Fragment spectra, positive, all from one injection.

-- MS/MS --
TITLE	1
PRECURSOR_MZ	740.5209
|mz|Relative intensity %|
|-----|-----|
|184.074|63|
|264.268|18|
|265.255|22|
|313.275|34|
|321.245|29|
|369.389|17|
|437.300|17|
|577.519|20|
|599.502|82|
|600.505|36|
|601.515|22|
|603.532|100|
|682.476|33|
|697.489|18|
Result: Composition C41H75NO8P+; not identified further. Eluted at 466 s.

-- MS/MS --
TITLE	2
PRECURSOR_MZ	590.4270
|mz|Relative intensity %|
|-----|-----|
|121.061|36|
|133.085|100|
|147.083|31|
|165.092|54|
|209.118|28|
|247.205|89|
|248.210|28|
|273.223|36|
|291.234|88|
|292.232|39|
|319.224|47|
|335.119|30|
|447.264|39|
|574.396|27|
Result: Composition C31H60NO9+; not identified further. This scan alone may not settle the call. Eluted at 444 s.

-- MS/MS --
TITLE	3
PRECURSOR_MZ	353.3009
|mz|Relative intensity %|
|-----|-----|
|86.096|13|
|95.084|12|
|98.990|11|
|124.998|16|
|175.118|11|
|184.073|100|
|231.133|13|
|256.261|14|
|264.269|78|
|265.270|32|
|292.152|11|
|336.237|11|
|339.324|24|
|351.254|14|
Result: Small ions: 86.096 C5H12N+. Eluted at 579 s.

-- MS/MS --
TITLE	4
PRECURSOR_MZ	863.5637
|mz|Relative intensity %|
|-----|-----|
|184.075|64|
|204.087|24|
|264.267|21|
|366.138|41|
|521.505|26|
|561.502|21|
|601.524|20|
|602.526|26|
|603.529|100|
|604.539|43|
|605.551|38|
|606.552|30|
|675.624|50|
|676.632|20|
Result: Unknown. Eluted at 486 s.

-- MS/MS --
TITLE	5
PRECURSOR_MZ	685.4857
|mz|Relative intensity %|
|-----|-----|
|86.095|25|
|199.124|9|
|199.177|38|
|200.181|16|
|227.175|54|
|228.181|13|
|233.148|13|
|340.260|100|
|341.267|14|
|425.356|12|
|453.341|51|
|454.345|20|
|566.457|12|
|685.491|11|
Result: Ion formula probably C34H65N6O8+. (p = 0.76). Eluted at 248 s.
Peak assignments: 685.491 = C34H65N6O8+ precursor; 453.341 = C19H45N6O6+; 341.267 = C16H33N6O2+; 340.260 = C18H34N3O3+; 227.175 = C12H23N2O2+

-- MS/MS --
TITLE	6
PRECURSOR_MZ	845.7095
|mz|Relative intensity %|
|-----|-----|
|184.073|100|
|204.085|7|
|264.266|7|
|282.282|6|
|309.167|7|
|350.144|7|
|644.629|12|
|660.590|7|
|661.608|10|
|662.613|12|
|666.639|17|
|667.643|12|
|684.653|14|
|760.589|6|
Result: Ion formula probably C48H98N2O7P+. (p = 0.74). Eluted at 504 s.
Peak assignments: 667.643 = C46H83O2+; 666.639 = C42H84NO4+; 644.629 = C47H80+•

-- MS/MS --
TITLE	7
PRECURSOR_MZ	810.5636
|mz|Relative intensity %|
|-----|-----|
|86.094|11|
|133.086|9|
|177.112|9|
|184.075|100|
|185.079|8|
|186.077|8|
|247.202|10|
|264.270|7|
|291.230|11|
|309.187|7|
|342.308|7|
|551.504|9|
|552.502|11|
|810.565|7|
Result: Likely formula C45H80NO9P ([M+H]+, ion C45H81NO9P+). Class: Glycerophospholipids. (p = 0.77). Eluted at 441 s.
Peak assignments: 810.565 = C45H81NO9P+ precursor; 552.502 = C34H66NO4+; 551.504 = C35H67O4+; 309.187 = C21H25O2+; 264.270 = C18H34N+

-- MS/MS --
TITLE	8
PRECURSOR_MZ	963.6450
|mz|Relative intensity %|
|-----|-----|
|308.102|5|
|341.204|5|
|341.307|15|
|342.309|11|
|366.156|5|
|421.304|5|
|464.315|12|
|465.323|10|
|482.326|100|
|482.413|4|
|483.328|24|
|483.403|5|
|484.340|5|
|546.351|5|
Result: Ion formula probably C46H97N2O14P2+. This scan alone may not settle the call. (p = 0.89). Eluted at 445 s.
Peak assignments: 484.340 = C23H51NO7P+; 483.403 = C29H55O5+; 341.307 = C21H41O3+; 308.102 = C8H24NO7P2+

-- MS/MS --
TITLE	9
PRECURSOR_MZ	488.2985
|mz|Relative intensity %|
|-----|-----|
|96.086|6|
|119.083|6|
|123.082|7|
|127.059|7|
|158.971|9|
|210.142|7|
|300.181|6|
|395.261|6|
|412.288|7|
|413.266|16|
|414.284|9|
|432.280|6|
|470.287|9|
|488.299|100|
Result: Tentatively glycocholic acid, CC(CCC(=O)NCC(=O)O)C1CCC2C3C(O)CC4CC(O)CCC4(C)C3CC(O)C12C or a related isomer (C26H43NO6, [M+Na]+). Eluted at 296 s.

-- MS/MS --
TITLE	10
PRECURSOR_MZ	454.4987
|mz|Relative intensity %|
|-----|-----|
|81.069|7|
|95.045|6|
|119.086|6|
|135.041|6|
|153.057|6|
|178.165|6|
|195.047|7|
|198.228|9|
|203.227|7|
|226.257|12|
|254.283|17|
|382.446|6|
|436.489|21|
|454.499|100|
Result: Ion formula probably C30H64NO+. Eluted at 589 s.

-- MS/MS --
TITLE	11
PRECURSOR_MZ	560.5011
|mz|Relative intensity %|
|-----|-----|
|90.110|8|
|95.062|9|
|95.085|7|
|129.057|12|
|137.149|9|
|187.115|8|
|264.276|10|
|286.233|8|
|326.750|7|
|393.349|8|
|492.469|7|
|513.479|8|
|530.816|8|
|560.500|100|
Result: Composition C34H67NNaO3+; not identified further. This ion alone may not settle the call. Eluted at 564 s.

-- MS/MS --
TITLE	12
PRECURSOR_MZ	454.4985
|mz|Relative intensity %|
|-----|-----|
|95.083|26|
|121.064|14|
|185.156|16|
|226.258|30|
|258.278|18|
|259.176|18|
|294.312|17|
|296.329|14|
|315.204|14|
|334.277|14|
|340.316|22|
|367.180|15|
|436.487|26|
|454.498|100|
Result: Ion formula probably C30H64NO+. Much of the strong signal is not assigned to this ion. Eluted at 560 s.

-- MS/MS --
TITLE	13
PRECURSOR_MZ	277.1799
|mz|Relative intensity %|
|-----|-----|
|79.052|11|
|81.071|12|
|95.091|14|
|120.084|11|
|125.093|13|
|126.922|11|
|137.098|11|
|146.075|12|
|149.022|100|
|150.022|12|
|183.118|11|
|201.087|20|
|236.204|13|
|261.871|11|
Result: Likely formula C17H24O3 ([M+H]+, ion C17H25O3+). Much of the strong signal is not assigned to this ion. Eluted at 431 s.

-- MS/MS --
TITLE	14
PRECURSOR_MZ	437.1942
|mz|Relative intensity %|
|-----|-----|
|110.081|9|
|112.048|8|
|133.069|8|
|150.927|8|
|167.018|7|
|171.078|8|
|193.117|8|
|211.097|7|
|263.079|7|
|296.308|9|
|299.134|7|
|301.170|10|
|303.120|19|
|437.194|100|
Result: Ion formula probably C24H30NaO6+. This scan alone may not settle the call. Eluted at 363 s.

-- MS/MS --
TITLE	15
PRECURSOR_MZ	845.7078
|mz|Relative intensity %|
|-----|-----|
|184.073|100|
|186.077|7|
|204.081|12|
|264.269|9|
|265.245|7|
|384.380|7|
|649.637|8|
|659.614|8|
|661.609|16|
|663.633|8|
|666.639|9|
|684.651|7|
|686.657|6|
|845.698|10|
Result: Ion formula probably C48H98N2O7P+. This scan alone may not settle the call. (p = 0.71). Eluted at 507 s.
Peak assignments: 686.657 = C42H89NO3P+; 666.639 = C42H84NO4+; 659.614 = C40H84O4P+; 264.269 = C18H34N+; 204.081 = C15H10N+

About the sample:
Study organism: Homo sapiens
Acquired on: maXis
Food sample: FF13
Material: fermented food
Title: CF Sputum vs. Food
Accession: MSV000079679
